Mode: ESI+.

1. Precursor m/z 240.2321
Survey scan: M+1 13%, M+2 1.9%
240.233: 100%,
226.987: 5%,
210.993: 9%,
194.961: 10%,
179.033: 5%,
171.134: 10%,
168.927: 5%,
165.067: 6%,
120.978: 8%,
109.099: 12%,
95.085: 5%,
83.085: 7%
Ion formula probably C15H30NO+. This spectrum alone may not be enough to confirm it. RT = 14.7 min CE 15.

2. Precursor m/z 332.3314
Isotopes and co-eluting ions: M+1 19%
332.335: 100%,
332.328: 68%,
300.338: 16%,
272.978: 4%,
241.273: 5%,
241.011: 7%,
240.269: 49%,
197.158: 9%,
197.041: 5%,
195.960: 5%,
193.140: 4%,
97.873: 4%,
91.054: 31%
Tentatively Benzyl-dimethyl-tetradecylammonium, CCCCCCCCCCCCCC[N+](C)(C)Cc1ccccc1 or a related isomer (C23H42N, [M]+). Class: Benzene and substituted derivatives. This scan alone may not settle the call. RT = 14.8 min CE 15.
Assigned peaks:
91.054 = C7H7+
240.269 = C16H34N+ (C7H8 lost)
332.328 = C23H42N+ (precursor)
Possible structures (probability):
Benzyl-dimethyl-tetradecylammonium, CCCCCCCCCCCCCC[N+](C)(C)Cc1ccccc1 as [M]+, p=0.53
N-benzylhexadecan-1-amine, CCCCCCCCCCCCCCCCNCc1ccccc1 as [M+H]+, p=0.07
Piptamine(antibiotic), CCCCCCCCCCCCCCCN(C)Cc1ccccc1 as [M+H]+, p=0.07
not listed, p=0.33

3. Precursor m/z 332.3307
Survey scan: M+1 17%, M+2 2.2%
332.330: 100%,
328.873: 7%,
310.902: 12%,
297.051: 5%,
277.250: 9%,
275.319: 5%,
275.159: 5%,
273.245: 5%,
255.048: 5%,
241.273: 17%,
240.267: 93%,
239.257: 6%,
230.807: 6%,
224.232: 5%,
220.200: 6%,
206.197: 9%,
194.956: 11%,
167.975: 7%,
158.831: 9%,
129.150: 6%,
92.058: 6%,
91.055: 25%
Tentatively Benzyl-dimethyl-tetradecylammonium, CCCCCCCCCCCCCC[N+](C)(C)Cc1ccccc1 or a related isomer (C23H42N, [M]+). Class: Benzene and substituted derivatives. RT = 14.9 min CE 15.
Assigned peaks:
91.055 = C7H7+
240.267 = C16H34N+ (C7H8 lost)
332.330 = C23H42N+ (precursor)
Possible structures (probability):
Benzyl-dimethyl-tetradecylammonium, CCCCCCCCCCCCCC[N+](C)(C)Cc1ccccc1 as [M]+, p=0.62
N-benzylhexadecan-1-amine, CCCCCCCCCCCCCCCCNCc1ccccc1 as [M+H]+, p=0.09
Piptamine(antibiotic), CCCCCCCCCCCCCCCN(C)Cc1ccccc1 as [M+H]+, p=0.03
not listed, p=0.26

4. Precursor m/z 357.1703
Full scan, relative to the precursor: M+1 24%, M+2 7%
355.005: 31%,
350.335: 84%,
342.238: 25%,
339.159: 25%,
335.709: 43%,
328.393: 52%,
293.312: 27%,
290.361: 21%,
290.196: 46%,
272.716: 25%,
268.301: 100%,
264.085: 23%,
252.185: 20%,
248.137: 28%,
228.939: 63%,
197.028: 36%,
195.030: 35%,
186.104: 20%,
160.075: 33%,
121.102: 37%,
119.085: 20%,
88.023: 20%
Losses from the precursor: H2O to 339.159. RT = 15.1 min CE 15.

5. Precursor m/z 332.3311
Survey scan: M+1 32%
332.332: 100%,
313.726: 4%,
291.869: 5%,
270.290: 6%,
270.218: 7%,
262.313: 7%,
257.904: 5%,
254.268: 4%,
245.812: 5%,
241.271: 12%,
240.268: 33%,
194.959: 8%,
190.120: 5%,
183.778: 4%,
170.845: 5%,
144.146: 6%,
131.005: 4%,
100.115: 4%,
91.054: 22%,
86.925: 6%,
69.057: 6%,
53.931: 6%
Tentatively Benzyl-dimethyl-tetradecylammonium, CCCCCCCCCCCCCC[N+](C)(C)Cc1ccccc1 or a related isomer (C23H42N, [M]+). RT = 15.1 min CE 15.

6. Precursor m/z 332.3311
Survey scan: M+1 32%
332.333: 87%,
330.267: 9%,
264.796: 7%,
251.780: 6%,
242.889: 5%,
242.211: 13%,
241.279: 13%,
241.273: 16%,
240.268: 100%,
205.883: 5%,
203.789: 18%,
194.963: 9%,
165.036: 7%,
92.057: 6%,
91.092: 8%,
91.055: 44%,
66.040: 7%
Tentatively Benzyl-dimethyl-tetradecylammonium, CCCCCCCCCCCCCC[N+](C)(C)Cc1ccccc1 or a related isomer (C23H42N, [M]+). This scan alone may not settle the call. RT = 15.1 min CE 15.
Assigned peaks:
91.055 = C7H7+
240.268 = C16H34N+ (C7H8 lost)
332.333 = C23H42N+ (precursor)
Possible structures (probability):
Benzyl-dimethyl-tetradecylammonium, CCCCCCCCCCCCCC[N+](C)(C)Cc1ccccc1 as [M]+, p=0.52
Piptamine(antibiotic), CCCCCCCCCCCCCCCN(C)Cc1ccccc1 as [M+H]+, p=0.09
N-benzylhexadecan-1-amine, CCCCCCCCCCCCCCCCNCc1ccccc1 as [M+H]+, p=0.06
not listed, p=0.33

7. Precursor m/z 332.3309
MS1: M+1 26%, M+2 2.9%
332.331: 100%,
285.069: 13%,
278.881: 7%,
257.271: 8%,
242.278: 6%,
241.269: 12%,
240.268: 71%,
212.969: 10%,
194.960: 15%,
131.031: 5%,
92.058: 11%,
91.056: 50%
Ion formula C23H42N+; adduct and structure open. This scan alone may not settle the call. RT = 15.3 min CE 15.

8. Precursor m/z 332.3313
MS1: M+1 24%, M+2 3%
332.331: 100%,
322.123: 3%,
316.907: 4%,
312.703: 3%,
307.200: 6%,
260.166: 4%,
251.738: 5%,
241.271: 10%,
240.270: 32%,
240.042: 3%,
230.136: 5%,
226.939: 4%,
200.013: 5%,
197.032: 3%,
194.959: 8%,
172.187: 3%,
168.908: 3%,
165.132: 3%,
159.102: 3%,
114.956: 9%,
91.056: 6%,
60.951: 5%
Tentatively Benzyl-dimethyl-tetradecylammonium, CCCCCCCCCCCCCC[N+](C)(C)Cc1ccccc1 or a related isomer (C23H42N, [M]+). RT = 15.5 min CE 15.

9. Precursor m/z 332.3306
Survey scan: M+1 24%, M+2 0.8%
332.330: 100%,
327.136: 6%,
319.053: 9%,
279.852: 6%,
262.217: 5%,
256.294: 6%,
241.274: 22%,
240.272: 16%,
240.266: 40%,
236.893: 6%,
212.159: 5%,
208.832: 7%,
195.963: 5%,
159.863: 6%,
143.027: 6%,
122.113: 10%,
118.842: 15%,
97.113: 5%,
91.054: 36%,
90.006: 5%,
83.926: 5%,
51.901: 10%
Tentatively Benzyl-dimethyl-tetradecylammonium, CCCCCCCCCCCCCC[N+](C)(C)Cc1ccccc1 or a related isomer (C23H42N, [M]+). RT = 15.6 min CE 15.

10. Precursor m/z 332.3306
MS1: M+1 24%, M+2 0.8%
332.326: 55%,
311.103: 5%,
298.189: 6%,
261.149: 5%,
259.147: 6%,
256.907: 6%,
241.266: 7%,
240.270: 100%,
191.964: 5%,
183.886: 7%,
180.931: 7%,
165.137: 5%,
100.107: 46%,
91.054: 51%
Tentatively Benzyl-dimethyl-tetradecylammonium, CCCCCCCCCCCCCC[N+](C)(C)Cc1ccccc1 or a related isomer (C23H42N, [M]+). This scan alone may not settle the call. RT = 15.6 min CE 15.
Assigned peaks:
91.054 = C7H7+
240.270 = C16H34N+ (C7H8 lost)
332.326 = C23H42N+ (precursor)
Possible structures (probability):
Benzyl-dimethyl-tetradecylammonium, CCCCCCCCCCCCCC[N+](C)(C)Cc1ccccc1 as [M]+, p=0.52
Piptamine(antibiotic), CCCCCCCCCCCCCCCN(C)Cc1ccccc1 as [M+H]+, p=0.09
N-benzylhexadecan-1-amine, CCCCCCCCCCCCCCCCNCc1ccccc1 as [M+H]+, p=0.07
not listed, p=0.32

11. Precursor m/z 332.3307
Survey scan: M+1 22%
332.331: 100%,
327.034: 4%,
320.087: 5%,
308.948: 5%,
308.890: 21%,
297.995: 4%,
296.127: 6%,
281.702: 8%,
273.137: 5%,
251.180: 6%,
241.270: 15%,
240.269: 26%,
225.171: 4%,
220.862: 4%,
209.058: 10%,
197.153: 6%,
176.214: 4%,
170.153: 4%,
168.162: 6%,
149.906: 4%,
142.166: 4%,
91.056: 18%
Tentatively Benzyl-dimethyl-tetradecylammonium, CCCCCCCCCCCCCC[N+](C)(C)Cc1ccccc1 or a related isomer (C23H42N, [M]+). RT = 15.8 min CE 15.

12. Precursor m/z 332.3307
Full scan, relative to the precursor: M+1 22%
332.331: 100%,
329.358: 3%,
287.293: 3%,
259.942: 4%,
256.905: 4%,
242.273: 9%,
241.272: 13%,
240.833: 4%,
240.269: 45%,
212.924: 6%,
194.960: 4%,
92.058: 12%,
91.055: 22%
Tentatively Benzyl-dimethyl-tetradecylammonium, CCCCCCCCCCCCCC[N+](C)(C)Cc1ccccc1 or a related isomer (C23H42N, [M]+). This scan alone may not settle the call. RT = 15.8 min CE 15.
Assigned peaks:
91.055 = C7H7+
240.269 = C16H34N+ (C7H8 lost)
332.331 = C23H42N+ (precursor)
Possible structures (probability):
Benzyl-dimethyl-tetradecylammonium, CCCCCCCCCCCCCC[N+](C)(C)Cc1ccccc1 as [M]+, p=0.52
Piptamine(antibiotic), CCCCCCCCCCCCCCCN(C)Cc1ccccc1 as [M+H]+, p=0.09
N-benzylhexadecan-1-amine, CCCCCCCCCCCCCCCCNCc1ccccc1 as [M+H]+, p=0.07
not listed, p=0.32

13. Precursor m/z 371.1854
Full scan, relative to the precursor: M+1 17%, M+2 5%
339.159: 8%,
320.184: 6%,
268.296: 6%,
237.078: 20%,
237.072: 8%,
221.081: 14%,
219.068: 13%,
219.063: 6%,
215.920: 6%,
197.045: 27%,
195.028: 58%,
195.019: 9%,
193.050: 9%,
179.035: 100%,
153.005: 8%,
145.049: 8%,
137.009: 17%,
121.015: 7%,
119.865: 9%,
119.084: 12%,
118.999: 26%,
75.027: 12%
Not annotated. RT = 16.1 min CE 15.

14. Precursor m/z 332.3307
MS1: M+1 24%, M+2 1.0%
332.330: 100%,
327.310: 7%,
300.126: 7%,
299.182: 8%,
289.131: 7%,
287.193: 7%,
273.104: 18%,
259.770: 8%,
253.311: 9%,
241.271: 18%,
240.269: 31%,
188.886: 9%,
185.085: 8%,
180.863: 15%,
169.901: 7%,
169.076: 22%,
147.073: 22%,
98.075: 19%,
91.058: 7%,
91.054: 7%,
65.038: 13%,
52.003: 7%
Tentatively Benzyl-dimethyl-tetradecylammonium, CCCCCCCCCCCCCC[N+](C)(C)Cc1ccccc1 or a related isomer (C23H42N, [M]+). RT = 16.1 min CE 15.

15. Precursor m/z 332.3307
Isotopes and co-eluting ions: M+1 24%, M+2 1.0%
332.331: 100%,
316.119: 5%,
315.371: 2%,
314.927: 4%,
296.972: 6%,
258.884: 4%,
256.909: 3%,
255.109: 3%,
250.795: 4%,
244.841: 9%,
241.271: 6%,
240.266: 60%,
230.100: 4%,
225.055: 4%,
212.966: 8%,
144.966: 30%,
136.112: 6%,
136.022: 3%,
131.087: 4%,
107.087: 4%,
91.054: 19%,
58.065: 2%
Tentatively Benzyl-dimethyl-tetradecylammonium, CCCCCCCCCCCCCC[N+](C)(C)Cc1ccccc1 or a related isomer (C23H42N, [M]+). Class: Benzene and substituted derivatives. RT = 16.1 min CE 15.
Assigned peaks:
91.054 = C7H7+
131.087 = C10H11+
136.112 = C9H14N+
240.266 = C16H34N+ (C7H8 lost)
332.331 = C23H42N+ (precursor)
Possible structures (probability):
Benzyl-dimethyl-tetradecylammonium, CCCCCCCCCCCCCC[N+](C)(C)Cc1ccccc1 as [M]+, p=0.54
N-benzylhexadecan-1-amine, CCCCCCCCCCCCCCCCNCc1ccccc1 as [M+H]+, p=0.04
not listed, p=0.42

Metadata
MS platform: Waters SYNAPT G2-S
